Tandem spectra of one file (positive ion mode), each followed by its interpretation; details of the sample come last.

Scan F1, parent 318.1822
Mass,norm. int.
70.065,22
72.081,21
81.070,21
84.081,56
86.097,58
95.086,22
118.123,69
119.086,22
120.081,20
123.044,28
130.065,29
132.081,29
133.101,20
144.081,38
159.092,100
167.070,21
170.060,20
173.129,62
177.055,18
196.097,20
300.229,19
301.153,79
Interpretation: Best ion formula, uncertain: C17H24N3O3+. Confidence 0.56. Retention time: 149 s.
Structure candidates for C17H23N3O3 [M+H]+, most likely first: tryptophylisoleucine, CCC(C)C(NC(=O)C(N)Cc1c[nH]c2ccccc12)C(=O)O 0.30 | CC(C)CC(NC(=O)C(N)Cc1c[nH]c2ccccc12)C(=O)O 0.04 | not listed 0.66
Assigned peaks: 301.153 C17H21N2O3+ (NH3 lost) | 196.097 C10H14NO3+ (C7H10N2 lost) | 177.055 C10H9O3+ (C7H15N3 lost) | 173.129 C8H17N2O2+ (C9H7NO lost) | 170.060 C11H8NO+ (C6H16N2O2 lost) | 167.070 C9H11O3+ (C8H13N3 lost) | 159.092 C10H11N2+ (C7H13NO3 lost) | 144.081 C10H10N+ (C7H14N2O3 lost) | 132.081 C9H10N+ (C8H14N2O3 lost) | 130.065 C9H8N+ (C8H16N2O3 lost) | 123.044 C7H7O2+ (C10H17N3O lost) | 120.081 C8H10N+ (C9H14N2O3 lost) | 119.086 C9H11+ (C8H13N3O3 lost) | 118.123 C6H16NO+ | 95.086 C7H11+ | 86.097 C5H12N+ | 84.081 C5H10N+ | 81.070 C6H9+ | 72.081 C4H10N+ | 70.065 C4H8N+

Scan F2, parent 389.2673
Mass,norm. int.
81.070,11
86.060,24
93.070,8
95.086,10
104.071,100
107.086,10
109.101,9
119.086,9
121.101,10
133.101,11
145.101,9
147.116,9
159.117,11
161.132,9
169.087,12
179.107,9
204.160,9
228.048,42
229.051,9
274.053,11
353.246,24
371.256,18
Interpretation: Best ion formula, uncertain: C24H37O4+. Much of the strong signal is not assigned to this ion. Retention time: 195 s.

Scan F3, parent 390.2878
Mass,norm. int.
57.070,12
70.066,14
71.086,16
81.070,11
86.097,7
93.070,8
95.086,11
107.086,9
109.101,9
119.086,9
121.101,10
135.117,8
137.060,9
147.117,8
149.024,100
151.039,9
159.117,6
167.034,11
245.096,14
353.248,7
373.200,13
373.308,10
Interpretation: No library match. Formula: undetermined. By mass alone: 159.117 C12H15+, 147.117 C11H15+, 135.117 C10H15+, 119.086 C9H11+, 109.101 C8H13+, 107.086 C8H11+, 95.086 C7H11+, 93.070 C7H9+, 86.097 C5H12N+, 81.070 C6H9+, 71.086 C5H11+, 70.066 C4H8N+, 57.070 C4H9+. Retention time: 173 s.

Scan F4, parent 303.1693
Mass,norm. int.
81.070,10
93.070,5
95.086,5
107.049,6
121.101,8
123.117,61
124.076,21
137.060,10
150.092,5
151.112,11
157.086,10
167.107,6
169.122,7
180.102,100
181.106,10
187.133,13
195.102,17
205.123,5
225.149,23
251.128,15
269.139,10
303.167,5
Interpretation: Best ion formula, uncertain: C17H23N2O3+. Confidence 0.59. Retention time: 186 s.
Assigned peaks: 225.149 C13H21O3+ (C4H2N2 lost) | 205.123 C13H17O2+ (C4H6N2O lost) | 195.102 C11H15O3+ (C6H8N2 lost) | 187.133 C10H19O3+ (C7H4N2 lost) | 180.102 C10H14NO2+ (C7H9NO lost) | 169.122 C10H17O2+ (C7H6N2O lost) | 167.107 C10H15O2+ (C7H8N2O lost) | 157.086 C8H13O3+ (C9H10N2 lost) | 151.112 C10H15O+ (C7H8N2O2 lost) | 150.092 C9H12NO+ (C8H11NO2 lost) | 137.060 C8H9O2+ (C9H14N2O lost) | 124.076 C7H10NO+ (C10H13NO2 lost) | 123.117 C9H15+ (C8H8N2O3 lost) | 107.049 C7H7O+ (C10H16N2O2 lost) | 95.086 C7H11+ | 93.070 C7H9+ | 81.070 C6H9+

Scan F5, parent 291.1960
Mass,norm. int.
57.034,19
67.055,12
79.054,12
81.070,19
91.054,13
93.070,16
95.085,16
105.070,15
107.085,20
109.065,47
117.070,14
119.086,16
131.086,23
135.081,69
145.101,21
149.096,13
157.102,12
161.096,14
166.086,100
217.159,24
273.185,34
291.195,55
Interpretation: The ion is C18H27O3+. Confidence 1.00. Retention time: 151 s.
Assigned peaks: 291.195 C18H27O3+ (precursor) | 273.185 C18H25O2+ (H2O lost) | 217.159 C15H21O+ (C3H6O2 lost) | 161.096 C11H13O+ (C7H14O2 lost) | 157.102 C12H13+ (C6H14O3 lost) | 149.096 C10H13O+ (C8H14O2 lost) | 145.101 C11H13+ (C7H14O3 lost) | 135.081 C9H11O+ (C9H16O2 lost) | 131.086 C10H11+ (C8H16O3 lost) | 119.086 C9H11+ (C9H16O3 lost) | 117.070 C9H9+ (C9H18O3 lost) | 109.065 C7H9O+ (C11H18O2 lost) | 107.085 C8H11+ (C10H16O3 lost) | 105.070 C8H9+ (C10H18O3 lost) | 95.085 C7H11+ (C11H16O3 lost) | 93.070 C7H9+ (C11H18O3 lost) | 91.054 C7H7+ | 81.070 C6H9+ | 79.054 C6H7+ | 67.055 C5H7+ | 57.034 C3H5O+

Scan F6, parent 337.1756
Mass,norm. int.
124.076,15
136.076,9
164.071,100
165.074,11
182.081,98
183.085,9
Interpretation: Best ion formula, uncertain: C17H25N2O5+. This ion alone may not settle the call. Confidence 0.80. Retention time: 167 s.
Assigned peaks: 182.081 C9H12NO3+ (C8H13NO2 lost) | 164.071 C9H10NO2+ (C8H15NO3 lost) | 136.076 C8H10NO+ | 124.076 C7H10NO+

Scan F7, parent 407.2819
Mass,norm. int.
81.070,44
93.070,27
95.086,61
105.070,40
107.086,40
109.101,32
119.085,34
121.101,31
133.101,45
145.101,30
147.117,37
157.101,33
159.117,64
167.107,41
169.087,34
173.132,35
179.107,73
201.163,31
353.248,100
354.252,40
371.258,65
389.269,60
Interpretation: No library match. Formula: undetermined. By mass alone: 173.132 C13H17+, 159.117 C12H15+, 157.101 C12H13+, 147.117 C11H15+, 145.101 C11H13+, 119.085 C9H11+, 109.101 C8H13+, 107.086 C8H11+, 105.070 C8H9+, 95.086 C7H11+, 93.070 C7H9+, 81.070 C6H9+. Retention time: 196 s.

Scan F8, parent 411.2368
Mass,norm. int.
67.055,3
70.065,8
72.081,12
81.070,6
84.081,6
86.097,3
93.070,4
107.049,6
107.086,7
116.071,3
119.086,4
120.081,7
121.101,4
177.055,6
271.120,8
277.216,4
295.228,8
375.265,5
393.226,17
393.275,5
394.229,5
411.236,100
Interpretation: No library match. Formula candidates: C23H31N4O3+ (87% of fragment height). Precursor loses H2O to 393.226. By mass alone: 120.081 C8H10N+, 119.086 C9H11+, 116.071 C5H10NO2+, 107.086 C8H11+, 93.070 C7H9+, 86.097 C5H12N+, 84.081 C5H10N+, 81.070 C6H9+, 72.081 C4H10N+, 70.065 C4H8N+, 67.055 C5H7+. Often a marker: 120.081 (phenylalanine immonium), 84.081 (lysine or pipecolate immonium), 70.065 (proline immonium); isomers are possible. Retention time: 179 s.

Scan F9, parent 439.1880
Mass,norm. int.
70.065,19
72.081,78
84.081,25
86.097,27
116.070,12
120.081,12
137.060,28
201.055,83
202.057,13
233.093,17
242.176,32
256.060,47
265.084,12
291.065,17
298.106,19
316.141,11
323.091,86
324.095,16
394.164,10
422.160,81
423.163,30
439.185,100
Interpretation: Best ion formula, uncertain: C24H27N2O6+. A better scan would help confirm this. Confidence 0.62. Retention time: 155 s.
Assigned peaks: 439.185 C24H27N2O6+ (precursor) | 422.160 C24H24NO6+ (NH3 lost) | 394.164 C23H24NO5+ (CH3NO lost) | 323.091 C19H15O5+ (C5H12N2O lost) | 316.141 C17H20N2O4+• | 298.106 C17H16NO4+ (C7H11NO2 lost) | 291.065 C18H11O4+ (C6H16N2O2 lost) | 265.084 C17H13O3+ (C7H14N2O3 lost) | 256.060 C14H10NO4+ (C10H17NO2 lost) | 233.093 C12H13N2O3+ | 201.055 C12H9O3+ | 137.060 C8H9O2+ | 120.081 C8H10N+ | 116.070 C5H10NO2+ | 86.097 C5H12N+ | 84.081 C5H10N+ | 72.081 C4H10N+ | 70.065 C4H8N+

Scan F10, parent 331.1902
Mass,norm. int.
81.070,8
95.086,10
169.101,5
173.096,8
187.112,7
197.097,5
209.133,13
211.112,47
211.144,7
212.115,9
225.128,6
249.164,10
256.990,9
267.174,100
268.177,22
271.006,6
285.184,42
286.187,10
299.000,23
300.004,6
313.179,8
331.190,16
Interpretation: [M+H]+ of C20H26O4; a weak lead is 15-Hydroxy-7-oxodehydroabietic acid, CC(C)(O)c1ccc2c(c1)C(=O)CC1C(C)(C(=O)O)CCCC21C or something close to it. Confidence 0.67. Retention time: 202 s.
Structure candidates for C20H26O4 [M+H]+, most likely first: 15-Hydroxy-7-oxodehydroabietic acid, CC(C)(O)c1ccc2c(c1)C(=O)CC1C(C)(C(=O)O)CCCC21C 0.12 | C=C(CO)c1ccc2c(c1)C(O)CC1C(C)(C(=O)O)CCCC21C 0.12 | not listed 0.76
Assigned peaks: 331.190 C20H27O4+ (precursor) | 313.179 C20H25O3+ (H2O lost) | 285.184 C19H25O2+ (CH2O2 lost) | 267.174 C19H23O+ (CH2O2 + H2O lost) | 249.164 C19H21+ (CH6O4 lost) | 225.128 C16H17O+ (C4H10O3 lost) | 211.112 C15H15O+ (C5H12O3 lost) | 209.133 C16H17+ (C4H10O4 lost) | 197.097 C14H13O+ (C6H14O3 lost) | 187.112 C13H15O+ (C7H12O3 lost) | 173.096 C12H13O+ (C8H14O3 lost) | 169.101 C13H13+ (C7H14O4 lost) | 95.086 C7H11+ | 81.070 C6H9+

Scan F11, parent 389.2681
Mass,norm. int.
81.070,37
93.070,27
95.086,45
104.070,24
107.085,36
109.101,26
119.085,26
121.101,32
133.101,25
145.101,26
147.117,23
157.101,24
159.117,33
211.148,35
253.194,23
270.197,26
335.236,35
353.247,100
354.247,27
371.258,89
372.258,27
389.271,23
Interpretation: Likely CC(CCC(=O)O)C1CCC2C3C(O)C(O)C4CC(O)CCC4(C)C3CC(O)C12C or a close isomer (C24H40O6, [M+H-2H2O]+). Confidence 0.80. Retention time: 206 s.
Structure candidates, most likely first: 3beta,7alpha,12alpha-Trihydroxychol-5-en-24-oic Acid, CC(CCC(=O)O)C1CCC2C3C(O)C=C4CC(O)CCC4(C)C3CC(O)C12C as [M+H-H2O]+ 0.11 | CC(CCC(=O)O)C1CCC2C3C(O)C(O)C4CC(O)CCC4(C)C3CC(O)C12C as [M+H-2H2O]+ 0.05 | CC(CCC(=O)O)C1CCC2C3C(=O)C(O)C4CC(O)CCC4(C)C3CCC12C as [M+H-H2O]+ 0.04 | not listed 0.80
Assigned peaks: 389.271 C24H37O4+ (precursor) | 371.258 C24H35O3+ (H2O lost) | 353.247 C24H33O2+ (2 H2O lost) | 335.236 C24H31O+ (3 H2O lost) | 270.197 C19H26O+• | 253.194 C19H25+ (C5H12O4 lost) | 211.148 C16H19+ (C8H18O4 lost) | 159.117 C12H15+ | 157.101 C12H13+ | 147.117 C11H15+ | 145.101 C11H13+ | 119.085 C9H11+ | 109.101 C8H13+ | 107.085 C8H11+ | 95.086 C7H11+ | 93.070 C7H9+ | 81.070 C6H9+

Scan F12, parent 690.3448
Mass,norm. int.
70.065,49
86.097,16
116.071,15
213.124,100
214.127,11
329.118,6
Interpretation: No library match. Formula: undetermined. By mass alone: 116.071 C5H10NO2+, 86.097 C5H12N+, 70.065 C4H8N+. Often a marker: 86.097 (leucine or isoleucine immonium), 70.065 (proline immonium); isomers are possible. Retention time: 157 s.

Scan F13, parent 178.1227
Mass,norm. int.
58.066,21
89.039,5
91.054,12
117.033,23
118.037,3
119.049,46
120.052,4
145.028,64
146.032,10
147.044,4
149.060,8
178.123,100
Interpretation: Likely formula C11H16NO ([M]+, ion C11H16NO+). Retention time: 202 s.

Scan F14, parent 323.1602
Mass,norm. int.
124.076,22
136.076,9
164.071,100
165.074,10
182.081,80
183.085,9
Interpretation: Best ion formula, uncertain: C16H23N2O5+. Confidence 0.51. Retention time: 140 s.
Assigned peaks: 182.081 C9H12NO3+ (C7H11NO2 lost) | 164.071 C9H10NO2+ (C7H13NO3 lost) | 136.076 C8H10NO+ (C8H13NO4 lost) | 124.076 C7H10NO+ (C9H13NO4 lost)

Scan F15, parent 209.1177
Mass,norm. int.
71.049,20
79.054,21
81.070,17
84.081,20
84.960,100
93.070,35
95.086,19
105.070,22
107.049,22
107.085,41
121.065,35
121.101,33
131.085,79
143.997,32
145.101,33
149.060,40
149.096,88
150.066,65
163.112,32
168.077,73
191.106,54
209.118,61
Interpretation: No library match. Formula: undetermined. Precursor loses H2O to 191.106, CH2O2 to 163.112, C2H4O2 to 149.096, CH2O2 + H2O to 145.101. By mass alone: 145.101 C11H13+, 131.085 C10H11+, 121.065 C8H9O+, 107.085 C8H11+, 105.070 C8H9+, 95.086 C7H11+, 93.070 C7H9+, 84.081 C5H10N+, 81.070 C6H9+, 79.054 C6H7+, 71.049 C4H7O+. Often a marker: 84.081 (lysine or pipecolate immonium); isomers are possible. Retention time: 127 s.

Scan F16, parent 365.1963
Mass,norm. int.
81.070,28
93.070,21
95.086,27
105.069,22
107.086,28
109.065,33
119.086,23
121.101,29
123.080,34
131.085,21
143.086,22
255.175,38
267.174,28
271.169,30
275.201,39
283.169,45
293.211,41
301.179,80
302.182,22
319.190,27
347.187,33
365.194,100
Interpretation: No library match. Formula: undetermined. Precursor loses H2O to 347.187, CH2O2 to 319.190, CH2O2 + H2O to 301.179. By mass alone: 143.086 C11H11+, 131.085 C10H11+, 119.086 C9H11+, 107.086 C8H11+, 105.069 C8H9+, 95.086 C7H11+, 93.070 C7H9+, 81.070 C6H9+. Retention time: 162 s.

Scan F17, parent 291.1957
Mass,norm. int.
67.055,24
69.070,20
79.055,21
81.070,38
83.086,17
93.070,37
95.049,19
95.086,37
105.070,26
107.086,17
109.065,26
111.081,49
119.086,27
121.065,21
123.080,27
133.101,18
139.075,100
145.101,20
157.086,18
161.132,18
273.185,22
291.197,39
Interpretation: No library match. Formula: undetermined. Precursor loses H2O to 273.185. By mass alone: 161.132 C12H17+, 157.086 C8H13O3+, 145.101 C11H13+, 119.086 C9H11+, 111.081 C7H11O+, 107.086 C8H11+, 105.070 C8H9+, 95.086 C7H11+, 93.070 C7H9+, 83.086 C6H11+, 81.070 C6H9+, 79.055 C6H7+, 69.070 C5H9+, 67.055 C5H7+. Retention time: 165 s.

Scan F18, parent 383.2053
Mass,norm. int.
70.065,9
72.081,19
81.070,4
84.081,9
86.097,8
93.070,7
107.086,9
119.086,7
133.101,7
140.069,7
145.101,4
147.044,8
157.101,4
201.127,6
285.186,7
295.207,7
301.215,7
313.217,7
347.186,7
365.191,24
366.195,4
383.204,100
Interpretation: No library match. Formula: undetermined. Precursor loses 2 H2O to 347.186. By mass alone: 157.101 C12H13+, 145.101 C11H13+, 119.086 C9H11+, 107.086 C8H11+, 93.070 C7H9+, 86.097 C5H12N+, 84.081 C5H10N+, 81.070 C6H9+, 72.081 C4H10N+, 70.065 C4H8N+. Often a marker: 86.097 (leucine or isoleucine immonium), 84.081 (lysine or pipecolate immonium), 70.065 (proline immonium); isomers are possible. Retention time: 180 s.

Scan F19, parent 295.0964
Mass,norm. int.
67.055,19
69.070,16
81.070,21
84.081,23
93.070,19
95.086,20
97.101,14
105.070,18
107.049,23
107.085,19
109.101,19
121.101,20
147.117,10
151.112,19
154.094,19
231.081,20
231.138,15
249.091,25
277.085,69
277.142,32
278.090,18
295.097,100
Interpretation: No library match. Formula: undetermined. Precursor loses CH2O2 to 249.091, CH2O2 + H2O to 231.081. By mass alone: 109.101 C8H13+, 107.085 C8H11+, 105.070 C8H9+, 97.101 C7H13+, 95.086 C7H11+, 93.070 C7H9+, 84.081 C5H10N+, 81.070 C6H9+, 69.070 C5H9+, 67.055 C5H7+. Often a marker: 84.081 (lysine or pipecolate immonium); isomers are possible. Retention time: 182 s.

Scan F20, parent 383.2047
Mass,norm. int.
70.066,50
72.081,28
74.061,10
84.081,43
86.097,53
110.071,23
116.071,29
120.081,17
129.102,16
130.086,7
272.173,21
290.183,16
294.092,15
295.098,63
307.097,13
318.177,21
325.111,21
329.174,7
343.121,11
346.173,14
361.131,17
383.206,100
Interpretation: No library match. Formula: undetermined. Precursor loses 3 H2O to 329.174. By mass alone: 130.086 C6H12NO2+, 120.081 C8H10N+, 116.071 C5H10NO2+, 86.097 C5H12N+, 84.081 C5H10N+, 74.061 C3H8NO+, 72.081 C4H10N+, 70.066 C4H8N+. Often a marker: 120.081 (phenylalanine immonium), 86.097 (leucine or isoleucine immonium), 84.081 (lysine or pipecolate immonium); isomers are possible. Retention time: 127 s.

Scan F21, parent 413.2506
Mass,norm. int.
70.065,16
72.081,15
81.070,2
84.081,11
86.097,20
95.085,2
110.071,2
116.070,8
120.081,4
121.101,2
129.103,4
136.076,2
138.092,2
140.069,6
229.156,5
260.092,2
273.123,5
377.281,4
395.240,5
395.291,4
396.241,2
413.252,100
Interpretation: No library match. Formula candidates: C18H33N6O5+ (88% of fragment height). Precursor loses H2O to 395.240. By mass alone: 138.092 C8H12NO+, 129.103 C6H13N2O+, 120.081 C8H10N+, 116.070 C5H10NO2+, 95.085 C7H11+, 86.097 C5H12N+, 84.081 C5H10N+, 81.070 C6H9+, 72.081 C4H10N+, 70.065 C4H8N+. Often a marker: 120.081 (phenylalanine immonium), 86.097 (leucine or isoleucine immonium), 84.081 (lysine or pipecolate immonium); isomers are possible. Retention time: 149 s.

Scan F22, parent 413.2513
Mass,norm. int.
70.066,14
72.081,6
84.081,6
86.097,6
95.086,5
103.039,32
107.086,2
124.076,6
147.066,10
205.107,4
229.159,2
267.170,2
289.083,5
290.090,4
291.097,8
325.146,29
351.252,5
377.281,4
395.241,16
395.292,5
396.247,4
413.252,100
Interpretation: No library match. Formula: undetermined. Precursor loses H2O to 395.241. By mass alone: 124.076 C7H10NO+, 107.086 C8H11+, 103.039 C4H7O3+, 95.086 C7H11+, 86.097 C5H12N+, 84.081 C5H10N+, 72.081 C4H10N+, 70.066 C4H8N+. Often a marker: 86.097 (leucine or isoleucine immonium), 84.081 (lysine or pipecolate immonium), 70.066 (proline immonium); isomers are possible. Retention time: 174 s.

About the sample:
Organism: Mus musculus
Mass spectrometer: Q Exactive
Preparation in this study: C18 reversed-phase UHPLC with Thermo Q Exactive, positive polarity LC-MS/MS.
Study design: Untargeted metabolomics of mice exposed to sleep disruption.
Treatment: sleep disruption (group not specified)
Method: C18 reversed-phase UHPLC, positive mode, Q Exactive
Strain: C57BL/6N
Dataset: ONR MouseStudy
Keywords: Sleep disruption
Accession: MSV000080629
